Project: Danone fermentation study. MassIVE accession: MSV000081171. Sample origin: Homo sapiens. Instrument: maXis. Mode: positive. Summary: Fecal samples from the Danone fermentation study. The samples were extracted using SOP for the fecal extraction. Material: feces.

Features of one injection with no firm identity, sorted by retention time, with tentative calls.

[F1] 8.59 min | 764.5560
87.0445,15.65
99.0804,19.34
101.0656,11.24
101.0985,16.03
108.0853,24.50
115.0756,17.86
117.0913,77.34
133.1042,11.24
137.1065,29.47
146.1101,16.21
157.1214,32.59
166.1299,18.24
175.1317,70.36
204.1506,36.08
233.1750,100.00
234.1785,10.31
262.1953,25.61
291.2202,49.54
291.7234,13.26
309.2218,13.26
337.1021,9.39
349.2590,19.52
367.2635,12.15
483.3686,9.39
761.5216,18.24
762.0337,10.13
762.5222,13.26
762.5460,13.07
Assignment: Tentatively the lipid PC 36:4 (C44H80NO8P, [M+H-H2O]+). A better scan would help confirm this. Estimated probability 0.67.
Assigned peaks: 87.0445 C4H7O2+; 99.0804 C6H11O+; 115.0756 C6H11O2+; 117.0913 C6H13O2+; 157.1214 C9H17O2+; 175.1317 C9H19O3+; 233.1750 C12H25O4+; 291.2202 C18H29NO2+•; 309.2218 C22H29O+; 367.2635 C25H35O2+

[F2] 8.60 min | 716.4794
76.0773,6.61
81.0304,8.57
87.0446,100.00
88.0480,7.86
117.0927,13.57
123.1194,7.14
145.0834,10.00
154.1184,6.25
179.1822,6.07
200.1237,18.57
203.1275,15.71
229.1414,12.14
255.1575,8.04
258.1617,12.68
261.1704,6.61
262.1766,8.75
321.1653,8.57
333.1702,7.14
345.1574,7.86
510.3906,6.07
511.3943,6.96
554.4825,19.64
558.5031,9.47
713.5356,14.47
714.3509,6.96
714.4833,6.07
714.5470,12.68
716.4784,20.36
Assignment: By mass alone: 87.0446 C4H7O2+. Formula: undetermined. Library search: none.

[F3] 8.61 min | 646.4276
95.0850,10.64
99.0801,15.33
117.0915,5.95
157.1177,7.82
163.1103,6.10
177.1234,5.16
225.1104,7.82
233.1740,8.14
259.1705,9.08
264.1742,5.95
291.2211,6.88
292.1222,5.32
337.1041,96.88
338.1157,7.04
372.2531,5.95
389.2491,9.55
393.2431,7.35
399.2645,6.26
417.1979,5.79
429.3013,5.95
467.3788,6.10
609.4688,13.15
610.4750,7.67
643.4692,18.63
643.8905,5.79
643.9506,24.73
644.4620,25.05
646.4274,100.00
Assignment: By mass alone: 117.0915 C6H13O2+, 95.0850 C7H11+. Formula: undetermined. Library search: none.

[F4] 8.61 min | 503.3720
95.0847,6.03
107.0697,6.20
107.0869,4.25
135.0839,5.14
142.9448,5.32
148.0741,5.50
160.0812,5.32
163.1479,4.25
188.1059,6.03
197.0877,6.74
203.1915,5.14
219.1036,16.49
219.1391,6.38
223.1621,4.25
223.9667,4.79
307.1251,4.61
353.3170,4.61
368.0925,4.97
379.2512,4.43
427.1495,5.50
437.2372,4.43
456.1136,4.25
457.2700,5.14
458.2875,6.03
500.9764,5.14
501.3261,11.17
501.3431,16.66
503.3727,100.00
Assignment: By mass alone: 163.1479 C12H19+, 107.0697 C4H11O3+, 95.0847 C7H11+. Formula: undetermined. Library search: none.

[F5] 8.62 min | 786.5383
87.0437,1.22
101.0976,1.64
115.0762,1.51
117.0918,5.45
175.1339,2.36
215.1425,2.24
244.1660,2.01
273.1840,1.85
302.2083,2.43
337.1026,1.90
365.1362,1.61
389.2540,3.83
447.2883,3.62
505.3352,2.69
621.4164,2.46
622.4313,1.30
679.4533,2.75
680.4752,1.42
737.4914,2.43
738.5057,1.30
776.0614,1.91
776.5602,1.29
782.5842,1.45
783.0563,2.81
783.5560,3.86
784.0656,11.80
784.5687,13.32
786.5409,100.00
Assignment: Tentative composition C44H78NNaO7P+. This ion alone may not settle the call.

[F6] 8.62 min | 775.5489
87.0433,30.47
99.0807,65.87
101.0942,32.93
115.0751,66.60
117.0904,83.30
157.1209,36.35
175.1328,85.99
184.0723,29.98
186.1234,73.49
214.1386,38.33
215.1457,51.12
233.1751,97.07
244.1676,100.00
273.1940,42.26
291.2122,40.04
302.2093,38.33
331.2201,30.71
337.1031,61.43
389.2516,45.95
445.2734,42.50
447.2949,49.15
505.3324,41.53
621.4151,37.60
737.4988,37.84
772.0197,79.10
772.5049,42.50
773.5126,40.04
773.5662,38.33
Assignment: By mass alone: 99.0807 C6H11O+, 87.0433 C4H7O2+. Formula: undetermined. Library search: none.

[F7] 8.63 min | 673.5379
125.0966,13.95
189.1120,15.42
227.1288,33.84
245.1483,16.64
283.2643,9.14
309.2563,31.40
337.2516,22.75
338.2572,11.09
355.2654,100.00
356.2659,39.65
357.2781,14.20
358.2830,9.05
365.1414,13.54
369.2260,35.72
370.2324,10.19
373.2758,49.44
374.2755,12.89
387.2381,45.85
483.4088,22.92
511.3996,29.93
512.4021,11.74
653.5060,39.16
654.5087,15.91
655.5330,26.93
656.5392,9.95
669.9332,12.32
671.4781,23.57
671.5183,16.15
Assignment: The ion is C42H73O6+. A better scan would help confirm this.

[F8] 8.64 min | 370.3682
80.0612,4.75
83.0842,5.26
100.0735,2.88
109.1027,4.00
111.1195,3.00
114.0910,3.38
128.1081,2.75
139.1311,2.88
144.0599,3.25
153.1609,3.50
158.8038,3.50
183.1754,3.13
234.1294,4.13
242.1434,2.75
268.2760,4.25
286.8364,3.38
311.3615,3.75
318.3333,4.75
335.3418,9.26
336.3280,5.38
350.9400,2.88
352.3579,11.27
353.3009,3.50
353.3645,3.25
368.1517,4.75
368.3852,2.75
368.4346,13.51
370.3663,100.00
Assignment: Tentative composition C23H48NO2+.

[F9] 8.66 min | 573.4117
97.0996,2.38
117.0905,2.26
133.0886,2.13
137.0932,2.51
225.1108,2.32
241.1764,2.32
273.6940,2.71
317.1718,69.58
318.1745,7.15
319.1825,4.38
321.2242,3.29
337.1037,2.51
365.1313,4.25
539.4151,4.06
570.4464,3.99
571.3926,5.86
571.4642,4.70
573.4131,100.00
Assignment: Tentative composition C35H57O6+. A better scan would help confirm this.

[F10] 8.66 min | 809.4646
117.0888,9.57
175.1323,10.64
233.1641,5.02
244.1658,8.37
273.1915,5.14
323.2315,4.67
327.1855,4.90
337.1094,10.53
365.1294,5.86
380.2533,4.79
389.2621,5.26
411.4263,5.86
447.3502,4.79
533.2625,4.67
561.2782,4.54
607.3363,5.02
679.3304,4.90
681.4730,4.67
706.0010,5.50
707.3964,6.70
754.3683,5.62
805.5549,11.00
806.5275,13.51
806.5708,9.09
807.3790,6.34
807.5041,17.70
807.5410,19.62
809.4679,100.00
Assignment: Tentative composition C43H69O14+. A better scan would help confirm this.

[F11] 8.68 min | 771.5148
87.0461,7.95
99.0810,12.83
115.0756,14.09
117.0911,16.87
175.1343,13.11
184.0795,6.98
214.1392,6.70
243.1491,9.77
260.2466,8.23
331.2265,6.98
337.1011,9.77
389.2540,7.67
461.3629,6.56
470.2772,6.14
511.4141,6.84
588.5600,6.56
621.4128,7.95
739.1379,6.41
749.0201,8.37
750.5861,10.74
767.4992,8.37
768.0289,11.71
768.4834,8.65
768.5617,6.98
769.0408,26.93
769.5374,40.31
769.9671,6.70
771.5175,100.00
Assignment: By mass alone: 117.0911 C6H13O2+, 115.0756 C6H11O2+, 99.0810 C6H11O+. Formula: undetermined. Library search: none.

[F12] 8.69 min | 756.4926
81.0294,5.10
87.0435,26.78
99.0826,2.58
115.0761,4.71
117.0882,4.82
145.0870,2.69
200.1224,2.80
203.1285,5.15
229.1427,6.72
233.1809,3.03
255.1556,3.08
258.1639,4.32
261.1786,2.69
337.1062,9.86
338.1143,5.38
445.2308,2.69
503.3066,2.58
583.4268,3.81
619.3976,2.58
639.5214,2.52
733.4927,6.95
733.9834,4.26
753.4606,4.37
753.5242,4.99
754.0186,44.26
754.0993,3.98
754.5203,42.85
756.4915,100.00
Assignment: Tentative composition C40H70NO12+. A better scan would help confirm this.

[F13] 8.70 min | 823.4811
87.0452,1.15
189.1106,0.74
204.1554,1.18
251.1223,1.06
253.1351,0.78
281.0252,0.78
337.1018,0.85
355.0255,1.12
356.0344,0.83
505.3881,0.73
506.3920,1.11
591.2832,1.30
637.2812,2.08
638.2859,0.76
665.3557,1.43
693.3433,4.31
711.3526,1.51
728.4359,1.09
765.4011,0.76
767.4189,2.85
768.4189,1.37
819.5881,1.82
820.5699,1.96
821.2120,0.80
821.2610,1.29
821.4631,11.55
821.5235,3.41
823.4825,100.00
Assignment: The ion is C42H72NaO14+. A better scan would help confirm this.

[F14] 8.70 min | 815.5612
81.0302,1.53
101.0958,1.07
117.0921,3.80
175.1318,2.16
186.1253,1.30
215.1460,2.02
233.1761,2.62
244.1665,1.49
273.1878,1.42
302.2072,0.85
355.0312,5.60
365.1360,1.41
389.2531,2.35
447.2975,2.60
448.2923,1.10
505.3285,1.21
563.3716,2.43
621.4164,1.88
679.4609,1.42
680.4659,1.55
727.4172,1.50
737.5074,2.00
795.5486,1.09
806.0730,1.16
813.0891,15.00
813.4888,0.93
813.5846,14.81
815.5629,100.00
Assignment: Tentative composition C42H82NNaO10P+. The selected precursor is its M+1 isotope peak.

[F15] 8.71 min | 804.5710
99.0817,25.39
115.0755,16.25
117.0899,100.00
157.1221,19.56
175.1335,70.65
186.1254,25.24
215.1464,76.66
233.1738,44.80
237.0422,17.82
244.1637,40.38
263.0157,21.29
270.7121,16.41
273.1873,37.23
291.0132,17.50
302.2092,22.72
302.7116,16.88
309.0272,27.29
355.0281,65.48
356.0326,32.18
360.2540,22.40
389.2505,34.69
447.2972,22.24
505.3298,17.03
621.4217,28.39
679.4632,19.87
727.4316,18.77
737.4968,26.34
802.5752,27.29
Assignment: By mass alone: 115.0755 C6H11O2+. Formula: undetermined. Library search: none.
